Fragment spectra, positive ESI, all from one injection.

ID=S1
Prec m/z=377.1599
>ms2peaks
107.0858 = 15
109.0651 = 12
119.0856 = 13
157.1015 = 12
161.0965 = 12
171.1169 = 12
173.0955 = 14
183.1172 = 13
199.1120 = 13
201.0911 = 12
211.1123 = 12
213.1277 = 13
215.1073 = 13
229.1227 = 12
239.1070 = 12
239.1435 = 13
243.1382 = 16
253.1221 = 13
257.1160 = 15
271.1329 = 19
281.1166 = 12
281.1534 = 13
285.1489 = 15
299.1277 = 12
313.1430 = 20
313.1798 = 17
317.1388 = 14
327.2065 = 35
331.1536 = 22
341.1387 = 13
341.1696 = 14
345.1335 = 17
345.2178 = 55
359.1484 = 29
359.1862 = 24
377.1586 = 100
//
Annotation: C20H25O7+; most likely C20H24O7 as [M+H]+. No structure assigned. Confidence 0.76. tR 406 s.
Peak assignments: 377.1586 precursor | 359.1484 C20H23O6+ (H2O lost) | 345.1335 C19H21O6+ (CH4O lost) | 341.1387 C20H21O5+ (2 H2O lost) | 331.1536 C19H23O5+ (CH2O2 lost) | 317.1388 C18H21O5+ (C2H4O2 lost) | 313.1430 C19H21O4+ (CH2O2 + H2O lost) | 299.1277 C18H19O4+ (C2H6O3 lost) | 285.1489 C18H21O3+ (C2H4O4 lost) | 281.1534 C19H21O2+ (CH4O5 lost) | 281.1166 C18H17O3+ (C2H8O4 lost) | 271.1329 C17H19O3+ (C3H6O4 lost) | 253.1221 C17H17O2+ (C3H8O5 lost) | 243.1382 C16H19O2+ (C4H6O5 lost) | 239.1435 C17H19O+ (C3H6O6 lost) | 239.1070 C16H15O2+ (C4H10O5 lost) | 229.1227 C15H17O2+ (C5H8O5 lost) | 215.1073 C14H15O2+ (C6H10O5 lost) | 213.1277 C15H17O+ (C5H8O6 lost) | 211.1123 C15H15O+ (C5H10O6 lost) | 201.0911 C13H13O2+ (C7H12O5 lost) | 199.1120 C14H15O+ (C6H10O6 lost) | 183.1172 C14H15+ (C6H10O7 lost) | 173.0955 C12H13O+ | 171.1169 C13H15+ | 161.0965 C11H13O+ | 157.1015 C12H13+ | 119.0856 C9H11+ | 109.0651 C7H9O+ | 107.0858 C8H11+

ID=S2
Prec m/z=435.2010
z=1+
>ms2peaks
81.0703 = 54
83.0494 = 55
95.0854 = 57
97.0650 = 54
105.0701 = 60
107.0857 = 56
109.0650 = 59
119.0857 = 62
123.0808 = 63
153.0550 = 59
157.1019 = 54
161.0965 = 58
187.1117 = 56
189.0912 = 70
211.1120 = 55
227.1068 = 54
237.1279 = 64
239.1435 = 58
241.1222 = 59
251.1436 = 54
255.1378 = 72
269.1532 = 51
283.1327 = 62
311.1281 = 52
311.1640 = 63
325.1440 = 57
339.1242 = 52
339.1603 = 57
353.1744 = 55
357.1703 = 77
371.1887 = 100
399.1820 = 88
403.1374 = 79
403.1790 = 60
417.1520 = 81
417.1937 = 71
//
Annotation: Tentative composition C23H31O8+. Confidence 0.57. tR 407 s.
Peak assignments: 399.1820 C23H27O6+ (2 H2O lost) | 357.1703 C21H25O5+ (C2H6O3 lost) | 353.1744 C22H25O4+ (CH6O4 lost) | 339.1603 C21H23O4+ (C2H8O4 lost) | 339.1242 C20H19O5+ (C3H12O3 lost) | 325.1440 C20H21O4+ (C3H10O4 lost) | 311.1640 C20H23O3+ (C3H8O5 lost) | 283.1327 C18H19O3+ (C5H12O5 lost) | 269.1532 C18H21O2+ (C5H10O6 lost) | 255.1378 C17H19O2+ (C6H12O6 lost) | 251.1436 C18H19O+ (C5H12O7 lost) | 241.1222 C16H17O2+ (C7H14O6 lost) | 239.1435 C17H19O+ (C6H12O7 lost) | 237.1279 C17H17O+ (C6H14O7 lost) | 227.1068 C15H15O2+ | 211.1120 C15H15O+ | 189.0912 C12H13O2+ | 187.1117 C13H15O+ | 161.0965 C11H13O+ | 157.1019 C12H13+ | 153.0550 C8H9O3+ | 123.0808 C8H11O+ | 119.0857 C9H11+ | 109.0650 C7H9O+ | 107.0857 C8H11+ | 105.0701 C8H9+ | 97.0650 C6H9O+ | 95.0854 C7H11+ | 83.0494 C5H7O+ | 81.0703 C6H9+

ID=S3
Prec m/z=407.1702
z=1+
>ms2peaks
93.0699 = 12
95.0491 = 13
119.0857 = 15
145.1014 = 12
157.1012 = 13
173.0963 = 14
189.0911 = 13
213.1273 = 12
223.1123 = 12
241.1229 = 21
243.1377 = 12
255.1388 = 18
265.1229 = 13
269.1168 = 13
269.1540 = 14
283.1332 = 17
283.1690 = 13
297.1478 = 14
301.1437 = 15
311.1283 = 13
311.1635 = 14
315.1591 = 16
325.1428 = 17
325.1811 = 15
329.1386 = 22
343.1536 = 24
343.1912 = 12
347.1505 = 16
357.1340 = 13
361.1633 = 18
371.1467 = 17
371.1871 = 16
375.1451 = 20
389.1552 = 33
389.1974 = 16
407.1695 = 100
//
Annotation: C21H27O8+; most likely C21H26O8 as [M+H]+. No structure assigned. Confidence 0.85. tR 408 s.
Peak assignments: 407.1695 precursor | 375.1451 C20H23O7+ (CH4O lost) | 357.1340 C20H21O6+ (CH6O2 lost) | 347.1505 C19H23O6+ (C2H4O2 lost) | 343.1536 C20H23O5+ (CH2O2 + H2O lost) | 329.1386 C19H21O5+ (C2H6O3 lost) | 325.1428 C20H21O4+ (CH6O4 lost) | 315.1591 C19H23O4+ (C2H4O4 lost) | 311.1635 C20H23O3+ (CH4O5 lost) | 311.1283 C19H19O4+ (C2H8O4 lost) | 301.1437 C18H21O4+ (C3H6O4 lost) | 297.1478 C19H21O3+ (C2H6O5 lost) | 283.1690 C19H23O2+ (C2H4O6 lost) | 283.1332 C18H19O3+ (C3H8O5 lost) | 269.1540 C18H21O2+ (C3H6O6 lost) | 269.1168 C17H17O3+ (C4H10O5 lost) | 265.1229 C18H17O2+ (C3H10O6 lost) | 255.1388 C17H19O2+ (C4H8O6 lost) | 243.1377 C16H19O2+ (C5H8O6 lost) | 241.1229 C16H17O2+ (C5H10O6 lost) | 223.1123 C16H15O+ (C5H12O7 lost) | 213.1273 C15H17O+ (C6H10O7 lost) | 189.0911 C12H13O2+ | 173.0963 C12H13O+ | 157.1012 C12H13+ | 145.1014 C11H13+ | 119.0857 C9H11+ | 95.0491 C6H7O+ | 93.0699 C7H9+

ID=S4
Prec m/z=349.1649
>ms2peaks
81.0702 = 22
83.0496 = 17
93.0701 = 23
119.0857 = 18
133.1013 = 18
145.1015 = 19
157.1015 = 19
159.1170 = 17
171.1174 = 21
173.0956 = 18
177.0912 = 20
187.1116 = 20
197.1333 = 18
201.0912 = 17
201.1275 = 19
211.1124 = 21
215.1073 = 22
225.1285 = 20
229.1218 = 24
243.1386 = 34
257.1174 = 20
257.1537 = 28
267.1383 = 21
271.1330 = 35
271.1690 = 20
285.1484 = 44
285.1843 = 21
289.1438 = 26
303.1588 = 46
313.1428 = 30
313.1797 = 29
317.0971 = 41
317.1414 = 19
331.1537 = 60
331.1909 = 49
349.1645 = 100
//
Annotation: C19H25O6+; most likely C19H24O6 as [M+H]+. No structure assigned. Confidence 0.85. tR 409 s.
Peak assignments: 349.1645 precursor | 331.1537 C19H23O5+ (H2O lost) | 313.1428 C19H21O4+ (2 H2O lost) | 303.1588 C18H23O4+ (CH2O2 lost) | 289.1438 C17H21O4+ (C2H4O2 lost) | 285.1484 C18H21O3+ (CH2O2 + H2O lost) | 271.1690 C18H23O2+ (CH2O4 lost) | 271.1330 C17H19O3+ (C2H6O3 lost) | 267.1383 C18H19O2+ (CH6O4 lost) | 257.1537 C17H21O2+ (C2H4O4 lost) | 257.1174 C16H17O3+ (C3H8O3 lost) | 243.1386 C16H19O2+ (C3H6O4 lost) | 229.1218 C15H17O2+ (C4H8O4 lost) | 225.1285 C16H17O+ (C3H8O5 lost) | 215.1073 C14H15O2+ (C5H10O4 lost) | 211.1124 C15H15O+ (C4H10O5 lost) | 201.1275 C14H17O+ (C5H8O5 lost) | 201.0912 C13H13O2+ (C6H12O4 lost) | 197.1333 C15H17+ (C4H8O6 lost) | 187.1116 C13H15O+ (C6H10O5 lost) | 177.0912 C11H13O2+ (C8H12O4 lost) | 173.0956 C12H13O+ (C7H12O5 lost) | 171.1174 C13H15+ (C6H10O6 lost) | 159.1170 C12H15+ (C7H10O6 lost) | 157.1015 C12H13+ (C7H12O6 lost) | 145.1015 C11H13+ | 133.1013 C10H13+ | 119.0857 C9H11+ | 93.0701 C7H9+ | 83.0496 C5H7O+ | 81.0702 C6H9+

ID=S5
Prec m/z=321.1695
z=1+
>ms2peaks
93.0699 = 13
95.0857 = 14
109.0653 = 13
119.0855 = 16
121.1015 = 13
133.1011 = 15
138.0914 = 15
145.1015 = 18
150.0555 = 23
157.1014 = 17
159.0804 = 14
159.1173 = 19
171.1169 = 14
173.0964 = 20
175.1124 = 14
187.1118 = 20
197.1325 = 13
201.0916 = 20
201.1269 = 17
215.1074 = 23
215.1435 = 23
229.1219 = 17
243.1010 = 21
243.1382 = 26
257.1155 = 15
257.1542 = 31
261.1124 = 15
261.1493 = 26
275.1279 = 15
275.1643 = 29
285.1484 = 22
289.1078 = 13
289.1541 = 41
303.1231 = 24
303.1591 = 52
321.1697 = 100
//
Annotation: C18H25O5+; most likely C18H24O5 as [M+H]+. No structure assigned. Confidence 0.87. tR 409 s.
Peak assignments: 321.1697 precursor | 303.1591 C18H23O4+ (H2O lost) | 285.1484 C18H21O3+ (2 H2O lost) | 275.1643 C17H23O3+ (CH2O2 lost) | 275.1279 C16H19O4+ (C2H6O lost) | 261.1493 C16H21O3+ (C2H4O2 lost) | 261.1124 C15H17O4+ (C3H8O lost) | 257.1542 C17H21O2+ (CH2O2 + H2O lost) | 243.1382 C16H19O2+ (C2H6O3 lost) | 243.1010 C15H15O3+ (C3H10O2 lost) | 229.1219 C15H17O2+ (C3H8O3 lost) | 215.1435 C15H19O+ (C3H6O4 lost) | 215.1074 C14H15O2+ (C4H10O3 lost) | 201.1269 C14H17O+ (C4H8O4 lost) | 201.0916 C13H13O2+ (C5H12O3 lost) | 197.1325 C15H17+ (C3H8O5 lost) | 187.1118 C13H15O+ (C5H10O4 lost) | 175.1124 C12H15O+ (C6H10O4 lost) | 173.0964 C12H13O+ (C6H12O4 lost) | 171.1169 C13H15+ (C5H10O5 lost) | 159.1173 C12H15+ (C6H10O5 lost) | 159.0804 C11H11O+ (C7H14O4 lost) | 157.1014 C12H13+ (C6H12O5 lost) | 145.1015 C11H13+ (C7H12O5 lost) | 133.1011 C10H13+ (C8H12O5 lost) | 121.1015 C9H13+ | 119.0855 C9H11+ | 109.0653 C7H9O+ | 95.0857 C7H11+ | 93.0699 C7H9+

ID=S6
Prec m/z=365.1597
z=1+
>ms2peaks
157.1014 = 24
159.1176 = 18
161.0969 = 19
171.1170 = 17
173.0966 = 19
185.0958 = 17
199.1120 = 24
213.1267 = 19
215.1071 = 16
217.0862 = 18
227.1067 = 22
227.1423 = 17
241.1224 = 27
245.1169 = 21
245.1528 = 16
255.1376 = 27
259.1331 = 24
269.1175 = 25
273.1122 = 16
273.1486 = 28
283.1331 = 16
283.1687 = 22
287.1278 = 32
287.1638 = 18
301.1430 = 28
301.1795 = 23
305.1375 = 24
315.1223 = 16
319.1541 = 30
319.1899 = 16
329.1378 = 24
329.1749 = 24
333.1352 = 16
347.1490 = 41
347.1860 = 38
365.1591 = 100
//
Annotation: C19H25O7+; most likely C19H24O7 as [M+H]+. No structure assigned. Confidence 0.87. tR 410 s.
Peak assignments: 365.1591 precursor | 347.1490 C19H23O6+ (H2O lost) | 333.1352 C18H21O6+ (CH4O lost) | 329.1378 C19H21O5+ (2 H2O lost) | 319.1541 C18H23O5+ (CH2O2 lost) | 315.1223 C18H19O5+ (CH6O2 lost) | 305.1375 C17H21O5+ (C2H4O2 lost) | 301.1430 C18H21O4+ (CH2O2 + H2O lost) | 287.1638 C18H23O3+ (CH2O4 lost) | 287.1278 C17H19O4+ (C2H6O3 lost) | 283.1331 C18H19O3+ (CH6O4 lost) | 273.1486 C17H21O3+ (C2H4O4 lost) | 273.1122 C16H17O4+ (C3H8O3 lost) | 269.1175 C17H17O3+ (C2H8O4 lost) | 259.1331 C16H19O3+ (C3H6O4 lost) | 255.1376 C17H19O2+ (C2H6O5 lost) | 245.1169 C15H17O3+ (C4H8O4 lost) | 241.1224 C16H17O2+ (C3H8O5 lost) | 227.1067 C15H15O2+ (C4H10O5 lost) | 217.0862 C13H13O3+ (C6H12O4 lost) | 215.1071 C14H15O2+ (C5H10O5 lost) | 199.1120 C14H15O+ (C5H10O6 lost) | 185.0958 C13H13O+ (C6H12O6 lost) | 173.0966 C12H13O+ (C7H12O6 lost) | 171.1170 C13H15+ (C6H10O7 lost) | 161.0969 C11H13O+ | 159.1176 C12H15+ | 157.1014 C12H13+

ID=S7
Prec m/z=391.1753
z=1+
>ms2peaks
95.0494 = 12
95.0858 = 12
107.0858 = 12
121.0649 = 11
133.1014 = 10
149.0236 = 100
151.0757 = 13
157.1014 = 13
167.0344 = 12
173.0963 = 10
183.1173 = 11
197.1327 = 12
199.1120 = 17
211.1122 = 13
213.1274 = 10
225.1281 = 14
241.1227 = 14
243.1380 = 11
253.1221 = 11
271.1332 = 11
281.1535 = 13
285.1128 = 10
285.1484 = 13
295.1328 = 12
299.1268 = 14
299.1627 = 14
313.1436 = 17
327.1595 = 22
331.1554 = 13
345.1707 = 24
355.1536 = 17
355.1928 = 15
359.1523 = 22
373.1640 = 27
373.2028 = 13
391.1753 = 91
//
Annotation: [M+H]+ of C21H26O7; best candidate, uncertain: Salvinorin B, COC(=O)C1CC(O)C(=O)C2C1(C)CCC1C(=O)OC(c3ccoc3)CC12C. Confidence 0.67. tR 410 s.
Peak assignments: 391.1753 precursor | 373.1640 C21H25O6+ (H2O lost) | 355.1536 C21H23O5+ (2 H2O lost) | 345.1707 C20H25O5+ (CH2O2 lost) | 331.1554 C19H23O5+ (C2H4O2 lost) | 327.1595 C20H23O4+ (CH2O2 + H2O lost) | 313.1436 C19H21O4+ (C2H6O3 lost) | 295.1328 C19H19O3+ (C2H8O4 lost) | 285.1484 C18H21O3+ (C3H6O4 lost) | 285.1128 C17H17O4+ (C4H10O3 lost) | 281.1535 C19H21O2+ (C2H6O5 lost) | 271.1332 C17H19O3+ (C4H8O4 lost) | 253.1221 C17H17O2+ (C4H10O5 lost) | 243.1380 C16H19O2+ (C5H8O5 lost) | 241.1227 C16H17O2+ (C5H10O5 lost) | 225.1281 C16H17O+ (C5H10O6 lost) | 213.1274 C15H17O+ (C6H10O6 lost) | 211.1122 C15H15O+ (C6H12O6 lost) | 199.1120 C14H15O+ (C7H12O6 lost) | 197.1327 C15H17+ (C6H10O7 lost) | 183.1173 C14H15+ | 173.0963 C12H13O+ | 167.0344 C8H7O4+ | 157.1014 C12H13+ | 151.0757 C9H11O2+ | 149.0236 C8H5O3+ | 133.1014 C10H13+ | 121.0649 C8H9O+ | 107.0858 C8H11+ | 95.0858 C7H11+ | 95.0494 C6H7O+
Structure candidates for C21H26O7 [M+H]+, most likely first: Salvinorin B, COC(=O)C1CC(O)C(=O)C2C1(C)CCC1C(=O)OC(c3ccoc3)CC12C, p=67% | CC12CCC3C(=O)OC(c4ccoc4)CC3(C)C1C(=O)C(O)CC2C(=O)CO, p=5% | something else, p=28%

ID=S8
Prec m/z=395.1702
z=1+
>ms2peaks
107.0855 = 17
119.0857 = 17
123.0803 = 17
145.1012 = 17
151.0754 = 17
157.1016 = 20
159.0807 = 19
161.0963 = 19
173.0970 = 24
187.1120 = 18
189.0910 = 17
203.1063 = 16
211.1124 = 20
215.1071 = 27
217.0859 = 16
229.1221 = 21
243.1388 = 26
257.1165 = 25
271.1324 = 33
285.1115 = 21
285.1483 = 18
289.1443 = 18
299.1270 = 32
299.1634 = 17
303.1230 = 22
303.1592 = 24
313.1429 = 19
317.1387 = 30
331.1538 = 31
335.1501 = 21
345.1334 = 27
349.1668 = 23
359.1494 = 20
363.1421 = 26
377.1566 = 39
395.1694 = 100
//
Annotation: C20H27O8+; most likely C20H26O8 as [M+H]+. No structure assigned. Confidence 0.95. tR 413 s.
Peak assignments: 395.1694 precursor | 359.1494 C20H23O6+ (2 H2O lost) | 345.1334 C19H21O6+ (CH6O2 lost) | 335.1501 C18H23O6+ (C2H4O2 lost) | 331.1538 C19H23O5+ (CH2O2 + H2O lost) | 317.1387 C18H21O5+ (C2H6O3 lost) | 313.1429 C19H21O4+ (CH6O4 lost) | 303.1592 C18H23O4+ (C2H4O4 lost) | 303.1230 C17H19O5+ (C3H8O3 lost) | 299.1634 C19H23O3+ (CH4O5 lost) | 299.1270 C18H19O4+ (C2H8O4 lost) | 289.1443 C17H21O4+ (C3H6O4 lost) | 285.1483 C18H21O3+ (C2H6O5 lost) | 285.1115 C17H17O4+ (C3H10O4 lost) | 271.1324 C17H19O3+ (C3H8O5 lost) | 257.1165 C16H17O3+ (C4H10O5 lost) | 243.1388 C16H19O2+ (C4H8O6 lost) | 229.1221 C15H17O2+ (C5H10O6 lost) | 217.0859 C13H13O3+ (C7H14O5 lost) | 215.1071 C14H15O2+ (C6H12O6 lost) | 211.1124 C15H15O+ (C5H12O7 lost) | 203.1063 C13H15O2+ (C7H12O6 lost) | 189.0910 C12H13O2+ | 187.1120 C13H15O+ | 173.0970 C12H13O+ | 161.0963 C11H13O+ | 159.0807 C11H11O+ | 157.1016 C12H13+ | 151.0754 C9H11O2+ | 145.1012 C11H13+ | 123.0803 C8H11O+ | 119.0857 C9H11+ | 107.0855 C8H11+

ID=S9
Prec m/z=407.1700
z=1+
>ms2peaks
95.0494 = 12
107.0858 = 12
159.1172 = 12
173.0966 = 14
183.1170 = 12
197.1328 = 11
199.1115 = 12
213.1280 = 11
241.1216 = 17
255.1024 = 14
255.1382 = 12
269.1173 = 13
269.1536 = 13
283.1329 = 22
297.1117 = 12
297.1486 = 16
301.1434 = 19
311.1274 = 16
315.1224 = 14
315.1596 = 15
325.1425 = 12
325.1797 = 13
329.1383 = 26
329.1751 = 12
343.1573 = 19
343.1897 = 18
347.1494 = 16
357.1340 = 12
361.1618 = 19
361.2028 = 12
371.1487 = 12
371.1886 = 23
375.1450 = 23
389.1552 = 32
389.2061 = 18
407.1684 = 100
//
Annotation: C21H27O8+; most likely C21H26O8 as [M+H]+. No structure assigned. This scan alone may not settle the call. Confidence 0.82. tR 414 s.
Peak assignments: 407.1684 precursor | 375.1450 C20H23O7+ (CH4O lost) | 371.1487 C21H23O6+ (2 H2O lost) | 357.1340 C20H21O6+ (CH6O2 lost) | 347.1494 C19H23O6+ (C2H4O2 lost) | 329.1751 C20H25O4+ (CH2O4 lost) | 329.1383 C19H21O5+ (C2H6O3 lost) | 315.1596 C19H23O4+ (C2H4O4 lost) | 315.1224 C18H19O5+ (C3H8O3 lost) | 311.1274 C19H19O4+ (C2H8O4 lost) | 301.1434 C18H21O4+ (C3H6O4 lost) | 297.1486 C19H21O3+ (C2H6O5 lost) | 297.1117 C18H17O4+ (C3H10O4 lost) | 283.1329 C18H19O3+ (C3H8O5 lost) | 269.1536 C18H21O2+ (C3H6O6 lost) | 269.1173 C17H17O3+ (C4H10O5 lost) | 255.1382 C17H19O2+ (C4H8O6 lost) | 255.1024 C16H15O3+ (C5H12O5 lost) | 213.1280 C15H17O+ (C6H10O7 lost) | 199.1115 C14H15O+ | 197.1328 C15H17+ | 183.1170 C14H15+ | 173.0966 C12H13O+ | 159.1172 C12H15+ | 107.0858 C8H11+ | 95.0494 C6H7O+

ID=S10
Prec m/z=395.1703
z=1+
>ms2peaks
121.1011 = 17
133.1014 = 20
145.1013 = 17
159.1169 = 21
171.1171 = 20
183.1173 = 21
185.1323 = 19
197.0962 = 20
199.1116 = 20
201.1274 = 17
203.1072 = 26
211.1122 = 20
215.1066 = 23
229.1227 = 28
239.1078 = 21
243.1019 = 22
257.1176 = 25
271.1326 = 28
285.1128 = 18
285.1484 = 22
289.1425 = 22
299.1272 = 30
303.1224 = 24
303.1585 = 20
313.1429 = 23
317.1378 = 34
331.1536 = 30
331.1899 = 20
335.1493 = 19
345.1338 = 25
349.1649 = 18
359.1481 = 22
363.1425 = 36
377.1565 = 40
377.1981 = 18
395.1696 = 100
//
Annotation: C20H27O8+; most likely C20H26O8 as [M+H]+. No structure assigned. Confidence 0.94. tR 419 s.
Peak assignments: 395.1696 precursor | 359.1481 C20H23O6+ (2 H2O lost) | 349.1649 C19H25O6+ (CH2O2 lost) | 345.1338 C19H21O6+ (CH6O2 lost) | 335.1493 C18H23O6+ (C2H4O2 lost) | 331.1536 C19H23O5+ (CH2O2 + H2O lost) | 317.1378 C18H21O5+ (C2H6O3 lost) | 313.1429 C19H21O4+ (CH6O4 lost) | 303.1585 C18H23O4+ (C2H4O4 lost) | 303.1224 C17H19O5+ (C3H8O3 lost) | 299.1272 C18H19O4+ (C2H8O4 lost) | 285.1484 C18H21O3+ (C2H6O5 lost) | 285.1128 C17H17O4+ (C3H10O4 lost) | 271.1326 C17H19O3+ (C3H8O5 lost) | 257.1176 C16H17O3+ (C4H10O5 lost) | 243.1019 C15H15O3+ (C5H12O5 lost) | 229.1227 C15H17O2+ (C5H10O6 lost) | 215.1066 C14H15O2+ (C6H12O6 lost) | 211.1122 C15H15O+ (C5H12O7 lost) | 203.1072 C13H15O2+ (C7H12O6 lost) | 201.1274 C14H17O+ (C6H10O7 lost) | 199.1116 C14H15O+ (C6H12O7 lost) | 197.0962 C14H13O+ (C6H14O7 lost) | 185.1323 C14H17+ | 183.1173 C14H15+ | 171.1171 C13H15+ | 159.1169 C12H15+ | 145.1013 C11H13+ | 133.1014 C10H13+ | 121.1011 C9H13+

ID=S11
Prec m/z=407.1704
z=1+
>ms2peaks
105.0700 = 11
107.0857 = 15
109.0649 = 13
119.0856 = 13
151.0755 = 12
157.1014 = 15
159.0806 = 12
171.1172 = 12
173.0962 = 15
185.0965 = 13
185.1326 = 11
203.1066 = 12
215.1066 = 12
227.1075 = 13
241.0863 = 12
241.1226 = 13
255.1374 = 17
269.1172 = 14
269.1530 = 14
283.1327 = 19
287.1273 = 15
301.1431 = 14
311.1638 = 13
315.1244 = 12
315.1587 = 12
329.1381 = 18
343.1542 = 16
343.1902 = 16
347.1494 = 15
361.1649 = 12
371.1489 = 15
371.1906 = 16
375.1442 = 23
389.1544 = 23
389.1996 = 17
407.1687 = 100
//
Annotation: C21H27O8+; most likely C21H26O8 as [M+H]+. No structure assigned. Confidence 0.74. tR 421 s.
Peak assignments: 407.1687 precursor | 375.1442 C20H23O7+ (CH4O lost) | 371.1489 C21H23O6+ (2 H2O lost) | 361.1649 C20H25O6+ (CH2O2 lost) | 347.1494 C19H23O6+ (C2H4O2 lost) | 343.1542 C20H23O5+ (CH2O2 + H2O lost) | 329.1381 C19H21O5+ (C2H6O3 lost) | 315.1587 C19H23O4+ (C2H4O4 lost) | 315.1244 C18H19O5+ (C3H8O3 lost) | 311.1638 C20H23O3+ (CH4O5 lost) | 301.1431 C18H21O4+ (C3H6O4 lost) | 287.1273 C17H19O4+ (C4H8O4 lost) | 283.1327 C18H19O3+ (C3H8O5 lost) | 269.1530 C18H21O2+ (C3H6O6 lost) | 269.1172 C17H17O3+ (C4H10O5 lost) | 255.1374 C17H19O2+ (C4H8O6 lost) | 241.1226 C16H17O2+ (C5H10O6 lost) | 241.0863 C15H13O3+ (C6H14O5 lost) | 227.1075 C15H15O2+ (C6H12O6 lost) | 215.1066 C14H15O2+ (C7H12O6 lost) | 203.1066 C13H15O2+ | 185.1326 C14H17+ | 185.0965 C13H13O+ | 173.0962 C12H13O+ | 171.1172 C13H15+ | 159.0806 C11H11O+ | 157.1014 C12H13+ | 151.0755 C9H11O2+ | 119.0856 C9H11+ | 109.0649 C7H9O+ | 107.0857 C8H11+ | 105.0700 C8H9+

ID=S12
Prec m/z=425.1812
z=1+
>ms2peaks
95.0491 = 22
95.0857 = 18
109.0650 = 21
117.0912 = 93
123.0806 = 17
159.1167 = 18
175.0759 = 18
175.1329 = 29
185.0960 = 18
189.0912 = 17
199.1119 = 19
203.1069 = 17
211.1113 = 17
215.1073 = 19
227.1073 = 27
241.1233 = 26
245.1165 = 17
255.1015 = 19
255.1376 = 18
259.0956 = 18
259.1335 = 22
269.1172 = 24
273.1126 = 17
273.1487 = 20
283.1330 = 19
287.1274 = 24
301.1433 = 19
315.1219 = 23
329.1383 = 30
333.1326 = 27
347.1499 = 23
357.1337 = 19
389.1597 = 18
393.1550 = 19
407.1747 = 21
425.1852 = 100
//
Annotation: Precursor loses CH4O to 393.1550, 2 H2O to 389.1597. Formula candidates: C21H29O9+ (score 0.80, explains 86%). Top candidate: [M+H]+ of C21H28O9. If C21H29O9+: fragment formulas: 393.1550 C20H25O8+, 389.1597 C21H25O7+, 357.1337 C20H21O6+, 347.1499 C19H23O6+, 333.1326 C18H21O6+, 329.1383 C19H21O5+, 315.1219 C18H19O5+, 301.1433 C18H21O4+, 287.1274 C17H19O4+, 283.1330 C18H19O3+, 273.1487 C17H21O3+, 273.1126 C16H17O4+, 259.1335 C16H19O3+, 255.1376 C17H19O2+, 245.1165 C15H17O3+, 241.1233 C16H17O2+, 227.1073 C15H15O2+, 215.1073 C14H15O2+, 211.1113 C15H15O+, 203.1069 C13H15O2+, 199.1119 C14H15O+, 189.0912 C12H13O2+, 185.0960 C13H13O+, 175.1329 C9H19O3+, 175.0759 C11H11O2+, 159.1167 C12H15+, 123.0806 C8H11O+, 117.0912 C6H13O2+, 109.0650 C7H9O+, 95.0857 C7H11+, 95.0491 C6H7O+. tR 421 s.

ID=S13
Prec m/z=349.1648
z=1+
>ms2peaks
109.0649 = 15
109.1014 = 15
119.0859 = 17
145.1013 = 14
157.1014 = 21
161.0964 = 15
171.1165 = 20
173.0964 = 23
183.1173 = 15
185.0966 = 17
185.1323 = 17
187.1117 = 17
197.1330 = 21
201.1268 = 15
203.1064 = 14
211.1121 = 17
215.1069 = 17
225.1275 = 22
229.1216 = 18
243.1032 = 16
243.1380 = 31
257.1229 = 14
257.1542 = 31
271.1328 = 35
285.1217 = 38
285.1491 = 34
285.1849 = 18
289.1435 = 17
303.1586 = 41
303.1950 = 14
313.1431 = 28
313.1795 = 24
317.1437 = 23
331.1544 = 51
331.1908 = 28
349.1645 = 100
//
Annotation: C19H25O6+; most likely C19H24O6 as [M+H]+. No structure assigned. Confidence 0.79. tR 423 s.
Peak assignments: 349.1645 precursor | 331.1544 C19H23O5+ (H2O lost) | 313.1431 C19H21O4+ (2 H2O lost) | 303.1586 C18H23O4+ (CH2O2 lost) | 289.1435 C17H21O4+ (C2H4O2 lost) | 285.1491 C18H21O3+ (CH2O2 + H2O lost) | 271.1328 C17H19O3+ (C2H6O3 lost) | 257.1542 C17H21O2+ (C2H4O4 lost) | 243.1380 C16H19O2+ (C3H6O4 lost) | 225.1275 C16H17O+ (C3H8O5 lost) | 215.1069 C14H15O2+ (C5H10O4 lost) | 211.1121 C15H15O+ (C4H10O5 lost) | 203.1064 C13H15O2+ (C6H10O4 lost) | 201.1268 C14H17O+ (C5H8O5 lost) | 197.1330 C15H17+ (C4H8O6 lost) | 187.1117 C13H15O+ (C6H10O5 lost) | 185.1323 C14H17+ (C5H8O6 lost) | 185.0966 C13H13O+ (C6H12O5 lost) | 183.1173 C14H15+ (C5H10O6 lost) | 173.0964 C12H13O+ (C7H12O5 lost) | 171.1165 C13H15+ (C6H10O6 lost) | 161.0964 C11H13O+ (C8H12O5 lost) | 157.1014 C12H13+ (C7H12O6 lost) | 145.1013 C11H13+ | 119.0859 C9H11+ | 109.1014 C8H13+ | 109.0649 C7H9O+

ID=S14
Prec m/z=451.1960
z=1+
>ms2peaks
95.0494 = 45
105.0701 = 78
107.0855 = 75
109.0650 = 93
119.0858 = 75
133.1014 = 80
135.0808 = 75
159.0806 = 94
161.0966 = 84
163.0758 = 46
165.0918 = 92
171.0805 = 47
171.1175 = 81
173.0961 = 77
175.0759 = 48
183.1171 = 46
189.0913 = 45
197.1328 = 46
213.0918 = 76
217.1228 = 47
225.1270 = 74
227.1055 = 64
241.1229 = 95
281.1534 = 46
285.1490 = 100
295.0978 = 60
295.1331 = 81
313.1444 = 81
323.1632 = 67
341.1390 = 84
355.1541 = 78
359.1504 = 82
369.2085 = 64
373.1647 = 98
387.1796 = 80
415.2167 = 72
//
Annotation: Tentative composition C23H31O9+. Confidence 0.81. tR 424 s.
Peak assignments: 387.1796 C22H27O6+ (CH2O2 + H2O lost) | 373.1647 C21H25O6+ (C2H6O3 lost) | 359.1504 C20H23O6+ (C3H8O3 lost) | 355.1541 C21H23O5+ (C2H8O4 lost) | 341.1390 C20H21O5+ (C3H10O4 lost) | 313.1444 C19H21O4+ (C4H10O5 lost) | 285.1490 C18H21O3+ (C5H10O6 lost) | 281.1534 C19H21O2+ (C4H10O7 lost) | 241.1229 C16H17O2+ | 225.1270 C16H17O+ | 217.1228 C14H17O2+ | 213.0918 C14H13O2+ | 197.1328 C15H17+ | 189.0913 C12H13O2+ | 183.1171 C14H15+ | 175.0759 C11H11O2+ | 173.0961 C12H13O+ | 171.1175 C13H15+ | 171.0805 C12H11O+ | 165.0918 C10H13O2+ | 163.0758 C10H11O2+ | 161.0966 C11H13O+ | 159.0806 C11H11O+ | 135.0808 C9H11O+ | 133.1014 C10H13+ | 119.0858 C9H11+ | 109.0650 C7H9O+ | 107.0855 C8H11+ | 105.0701 C8H9+ | 95.0494 C6H7O+

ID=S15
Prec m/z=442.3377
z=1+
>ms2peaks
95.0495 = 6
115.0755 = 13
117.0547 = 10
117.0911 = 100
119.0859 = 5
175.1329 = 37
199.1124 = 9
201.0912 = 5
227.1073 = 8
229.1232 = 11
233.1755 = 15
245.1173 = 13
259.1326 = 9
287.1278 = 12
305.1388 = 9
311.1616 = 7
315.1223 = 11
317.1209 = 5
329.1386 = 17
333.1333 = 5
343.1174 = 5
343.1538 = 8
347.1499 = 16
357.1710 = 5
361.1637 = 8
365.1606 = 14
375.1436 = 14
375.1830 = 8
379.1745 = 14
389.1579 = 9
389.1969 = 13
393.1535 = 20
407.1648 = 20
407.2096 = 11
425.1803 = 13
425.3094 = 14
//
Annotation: [M+NH4]+ of C21H44O8; probably PPG (7), CC(O)COC(C)COC(C)COC(C)COC(C)COC(C)COC(C)CO or a near isomer. tR 425 s.

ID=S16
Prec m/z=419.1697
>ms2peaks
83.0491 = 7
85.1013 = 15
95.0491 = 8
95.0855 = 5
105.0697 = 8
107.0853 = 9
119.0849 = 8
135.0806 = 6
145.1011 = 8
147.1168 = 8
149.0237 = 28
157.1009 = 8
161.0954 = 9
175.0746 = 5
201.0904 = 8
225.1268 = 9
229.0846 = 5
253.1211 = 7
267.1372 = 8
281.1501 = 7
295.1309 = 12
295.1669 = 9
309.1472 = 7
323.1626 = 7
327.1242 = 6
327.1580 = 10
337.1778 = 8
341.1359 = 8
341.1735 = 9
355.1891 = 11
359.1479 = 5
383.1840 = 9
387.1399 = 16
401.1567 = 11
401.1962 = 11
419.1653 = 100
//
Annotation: Precursor loses C2H4O2 to 359.1479. By mass alone: 157.1009 C12H13+, 147.1168 C11H15+, 145.1011 C11H13+, 135.0806 C9H11O+, 107.0853 C8H11+, 105.0697 C8H9+, 95.0855 C7H11+, 95.0491 C6H7O+, 85.1013 C6H13+, 83.0491 C5H7O+. tR 428 s.

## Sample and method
Source given for the study: environmental samples
Instrument: Q-Exactive
Preparation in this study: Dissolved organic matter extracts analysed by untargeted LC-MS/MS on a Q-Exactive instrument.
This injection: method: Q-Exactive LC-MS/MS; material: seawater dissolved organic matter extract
Title: DOM Scripps Pier - 02162016
